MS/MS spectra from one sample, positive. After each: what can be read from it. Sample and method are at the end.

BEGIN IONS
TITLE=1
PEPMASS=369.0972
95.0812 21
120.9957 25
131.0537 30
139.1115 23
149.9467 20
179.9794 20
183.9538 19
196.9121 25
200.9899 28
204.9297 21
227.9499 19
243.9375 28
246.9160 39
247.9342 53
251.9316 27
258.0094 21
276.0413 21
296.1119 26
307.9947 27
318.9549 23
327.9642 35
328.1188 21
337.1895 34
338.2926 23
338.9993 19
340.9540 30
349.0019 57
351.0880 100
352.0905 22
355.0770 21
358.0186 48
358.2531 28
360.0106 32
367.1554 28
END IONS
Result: Ion formula probably C20H17O7+. Some main peaks are unassigned, so the spectrum may be mixed. tR 3.3 min.

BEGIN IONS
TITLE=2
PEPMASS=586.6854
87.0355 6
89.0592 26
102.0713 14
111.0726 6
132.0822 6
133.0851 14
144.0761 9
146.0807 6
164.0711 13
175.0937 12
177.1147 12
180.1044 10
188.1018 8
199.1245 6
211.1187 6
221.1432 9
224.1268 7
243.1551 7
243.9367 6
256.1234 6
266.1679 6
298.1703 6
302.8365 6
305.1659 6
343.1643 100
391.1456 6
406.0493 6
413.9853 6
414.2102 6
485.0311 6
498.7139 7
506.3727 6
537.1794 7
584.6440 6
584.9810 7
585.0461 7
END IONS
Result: Small ions: 146.0807 C6H12NO3+, 89.0592 C4H9O2+. tR 3.8 min.

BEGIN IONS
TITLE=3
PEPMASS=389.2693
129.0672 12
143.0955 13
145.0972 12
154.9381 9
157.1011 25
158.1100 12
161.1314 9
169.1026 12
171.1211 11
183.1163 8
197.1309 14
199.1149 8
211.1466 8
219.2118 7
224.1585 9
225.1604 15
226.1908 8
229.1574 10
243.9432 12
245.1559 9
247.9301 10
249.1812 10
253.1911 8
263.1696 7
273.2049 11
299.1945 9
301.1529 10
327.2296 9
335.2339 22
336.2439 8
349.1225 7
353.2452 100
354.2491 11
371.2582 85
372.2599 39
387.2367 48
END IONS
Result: Neutral losses: H2O to 371.2582. Small ions: 157.1011 C12H13+. tR 3.6 min.

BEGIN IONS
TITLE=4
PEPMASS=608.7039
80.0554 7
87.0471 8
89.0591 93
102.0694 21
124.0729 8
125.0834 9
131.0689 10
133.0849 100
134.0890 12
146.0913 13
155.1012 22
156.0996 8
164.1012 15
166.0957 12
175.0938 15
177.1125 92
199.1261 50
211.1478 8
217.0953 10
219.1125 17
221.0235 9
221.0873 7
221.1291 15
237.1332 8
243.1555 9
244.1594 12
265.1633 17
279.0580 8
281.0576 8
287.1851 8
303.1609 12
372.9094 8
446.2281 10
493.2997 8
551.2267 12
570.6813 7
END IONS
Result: Small ions: 146.0913 C5H12N3O2+, 89.0591 C4H9O2+. tR 3.8 min.

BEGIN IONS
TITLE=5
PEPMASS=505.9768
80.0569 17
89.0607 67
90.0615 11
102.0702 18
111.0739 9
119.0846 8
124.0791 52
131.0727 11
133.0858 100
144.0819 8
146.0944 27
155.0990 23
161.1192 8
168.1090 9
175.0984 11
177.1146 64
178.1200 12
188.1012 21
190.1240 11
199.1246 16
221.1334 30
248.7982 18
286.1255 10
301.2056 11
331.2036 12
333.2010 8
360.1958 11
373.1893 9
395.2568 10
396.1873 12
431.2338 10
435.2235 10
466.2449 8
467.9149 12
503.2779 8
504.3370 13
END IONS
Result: Small ions: 144.0819 C10H10N+, 89.0607 C4H9O2+. tR 3.7 min.

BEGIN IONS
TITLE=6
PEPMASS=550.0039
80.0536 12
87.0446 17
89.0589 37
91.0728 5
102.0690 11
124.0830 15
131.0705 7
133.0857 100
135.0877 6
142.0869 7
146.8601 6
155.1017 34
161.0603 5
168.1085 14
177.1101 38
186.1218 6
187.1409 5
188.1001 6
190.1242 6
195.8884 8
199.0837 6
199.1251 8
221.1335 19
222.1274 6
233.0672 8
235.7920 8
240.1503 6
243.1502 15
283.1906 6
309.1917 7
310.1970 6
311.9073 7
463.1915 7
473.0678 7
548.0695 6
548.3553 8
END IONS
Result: Small ions: 142.0869 C7H12NO2+, 89.0589 C4H9O2+, 87.0446 C4H7O2+. tR 3.8 min.

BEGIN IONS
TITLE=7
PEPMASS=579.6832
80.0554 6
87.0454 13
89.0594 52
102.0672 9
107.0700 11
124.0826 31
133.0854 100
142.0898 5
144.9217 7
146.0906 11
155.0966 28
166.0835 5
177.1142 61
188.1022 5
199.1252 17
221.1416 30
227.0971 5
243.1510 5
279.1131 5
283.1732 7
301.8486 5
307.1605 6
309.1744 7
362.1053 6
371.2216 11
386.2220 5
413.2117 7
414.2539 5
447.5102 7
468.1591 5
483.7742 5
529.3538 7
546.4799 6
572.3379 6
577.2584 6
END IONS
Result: Small ions: 107.0700 C4H11O3+, 89.0594 C4H9O2+. tR 3.8 min.

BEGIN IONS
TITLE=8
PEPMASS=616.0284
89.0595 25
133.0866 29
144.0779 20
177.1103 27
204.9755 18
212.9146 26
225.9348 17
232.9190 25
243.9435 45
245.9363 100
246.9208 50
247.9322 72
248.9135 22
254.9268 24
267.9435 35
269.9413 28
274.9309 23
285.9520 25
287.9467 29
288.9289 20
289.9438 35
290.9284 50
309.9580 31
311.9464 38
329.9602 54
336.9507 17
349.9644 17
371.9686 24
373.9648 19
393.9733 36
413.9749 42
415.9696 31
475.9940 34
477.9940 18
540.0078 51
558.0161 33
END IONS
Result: Reads as inorganic or metal-containing ion. A better scan would help confirm this. (p = 0.73). tR 3.8 min.

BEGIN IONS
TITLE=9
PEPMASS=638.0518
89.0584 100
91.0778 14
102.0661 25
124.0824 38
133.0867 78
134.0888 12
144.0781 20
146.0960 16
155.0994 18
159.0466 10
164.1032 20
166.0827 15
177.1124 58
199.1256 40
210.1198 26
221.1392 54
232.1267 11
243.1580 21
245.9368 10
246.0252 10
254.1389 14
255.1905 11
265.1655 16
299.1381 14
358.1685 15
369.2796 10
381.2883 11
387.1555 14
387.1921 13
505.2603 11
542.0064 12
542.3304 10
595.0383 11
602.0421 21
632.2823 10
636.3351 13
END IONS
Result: Small ions: 146.0960 C10H12N+, 89.0584 C4H9O2+. tR 3.9 min.

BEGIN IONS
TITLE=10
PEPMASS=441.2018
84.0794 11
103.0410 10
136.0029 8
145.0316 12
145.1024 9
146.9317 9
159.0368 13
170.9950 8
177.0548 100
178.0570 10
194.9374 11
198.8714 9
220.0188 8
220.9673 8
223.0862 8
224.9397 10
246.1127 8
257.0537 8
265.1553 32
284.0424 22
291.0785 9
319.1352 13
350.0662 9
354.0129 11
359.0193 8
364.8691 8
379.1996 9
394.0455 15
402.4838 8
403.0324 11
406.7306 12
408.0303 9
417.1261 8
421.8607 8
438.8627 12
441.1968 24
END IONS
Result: Fragment formulas: 379.1996 C23H27N2O3+, 319.1352 C21H19O3+, 265.1553 C14H21N2O3+, 246.1127 C14H16NO3+, 177.0548 C10H9O3+, 145.1024 C11H13+. [M+H]+ of C24H28N2O6; probably Diferuloyl putrescine, COc1cc(C=CC(=O)NCCCCNC(=O)C=Cc2ccc(O)c(OC)c2)ccc1O or a near isomer. Likely class: Cinnamic acids and derivatives. (p = 0.74). tR 3.5 min.
Chance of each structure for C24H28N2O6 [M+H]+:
- Diferuloyl putrescine, COc1cc(C=CC(=O)NCCCCNC(=O)C=Cc2ccc(O)c(OC)c2)ccc1O 0.45
- something else 0.55

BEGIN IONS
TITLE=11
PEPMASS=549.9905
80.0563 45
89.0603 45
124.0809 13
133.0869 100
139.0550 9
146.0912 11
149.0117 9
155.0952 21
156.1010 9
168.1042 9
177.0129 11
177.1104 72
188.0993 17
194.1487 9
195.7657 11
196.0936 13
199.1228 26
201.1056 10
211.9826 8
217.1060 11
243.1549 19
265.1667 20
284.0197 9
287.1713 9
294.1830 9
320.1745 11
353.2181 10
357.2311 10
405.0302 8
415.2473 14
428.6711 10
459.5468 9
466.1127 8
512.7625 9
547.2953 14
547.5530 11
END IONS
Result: Small ions: 146.0912 C5H12N3O2+, 89.0603 C4H9O2+. tR 3.7 min.

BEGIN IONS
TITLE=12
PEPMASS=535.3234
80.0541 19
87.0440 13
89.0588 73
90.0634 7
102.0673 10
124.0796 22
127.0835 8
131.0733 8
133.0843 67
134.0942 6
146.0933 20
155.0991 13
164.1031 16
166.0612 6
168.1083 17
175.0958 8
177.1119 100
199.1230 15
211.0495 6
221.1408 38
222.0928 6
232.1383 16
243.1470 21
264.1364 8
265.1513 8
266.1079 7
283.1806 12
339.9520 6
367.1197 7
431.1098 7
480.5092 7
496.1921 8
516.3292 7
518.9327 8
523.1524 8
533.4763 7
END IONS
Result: Small ions: 89.0588 C4H9O2+, 87.0440 C4H7O2+. tR 3.7 min.

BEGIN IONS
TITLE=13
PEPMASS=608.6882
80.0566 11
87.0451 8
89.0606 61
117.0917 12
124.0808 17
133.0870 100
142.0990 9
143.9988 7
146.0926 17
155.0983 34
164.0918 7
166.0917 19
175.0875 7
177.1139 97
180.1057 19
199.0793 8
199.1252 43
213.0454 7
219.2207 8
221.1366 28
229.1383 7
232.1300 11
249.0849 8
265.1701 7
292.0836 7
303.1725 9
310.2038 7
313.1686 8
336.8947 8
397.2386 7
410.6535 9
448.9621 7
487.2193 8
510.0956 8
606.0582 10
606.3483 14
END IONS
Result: Small ions: 117.0917 C6H13O2+, 89.0606 C4H9O2+, 87.0451 C4H7O2+. tR 3.8 min.

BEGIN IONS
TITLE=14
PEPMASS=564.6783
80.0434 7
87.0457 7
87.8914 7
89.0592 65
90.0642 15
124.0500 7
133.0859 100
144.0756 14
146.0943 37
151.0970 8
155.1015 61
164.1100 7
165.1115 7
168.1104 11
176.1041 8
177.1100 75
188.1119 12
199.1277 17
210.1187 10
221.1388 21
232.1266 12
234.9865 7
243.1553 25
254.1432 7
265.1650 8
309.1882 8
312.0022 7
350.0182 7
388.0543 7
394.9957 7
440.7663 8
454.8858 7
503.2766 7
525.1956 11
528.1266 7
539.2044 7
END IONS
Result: Small ions: 144.0756 C5H10N3O2+, 89.0592 C4H9O2+. tR 3.8 min.

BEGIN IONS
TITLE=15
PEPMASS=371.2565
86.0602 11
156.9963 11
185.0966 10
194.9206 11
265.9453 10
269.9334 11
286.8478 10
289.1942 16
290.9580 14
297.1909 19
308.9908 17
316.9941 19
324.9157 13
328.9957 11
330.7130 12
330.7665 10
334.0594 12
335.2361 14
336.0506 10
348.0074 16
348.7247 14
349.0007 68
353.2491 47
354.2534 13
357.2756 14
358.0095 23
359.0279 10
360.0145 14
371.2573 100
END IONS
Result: The ion is C24H35O3+. A better scan would help confirm this. Some main peaks are unassigned, so the spectrum may be mixed. tR 3.9 min.

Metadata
Organism or sample type: Homo sapiens
Mass spectrometer: impact
Preparation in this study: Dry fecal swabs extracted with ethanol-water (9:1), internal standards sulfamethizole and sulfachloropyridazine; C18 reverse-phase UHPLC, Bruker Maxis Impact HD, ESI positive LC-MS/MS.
Sample metadata: method: C18 reverse phase, ESI positive, Maxis Impact HD; extract: ethanol-water (9:1); material: feces; time: day 24; clinical group: healthy
Dataset: Malawi Legume Study
Repository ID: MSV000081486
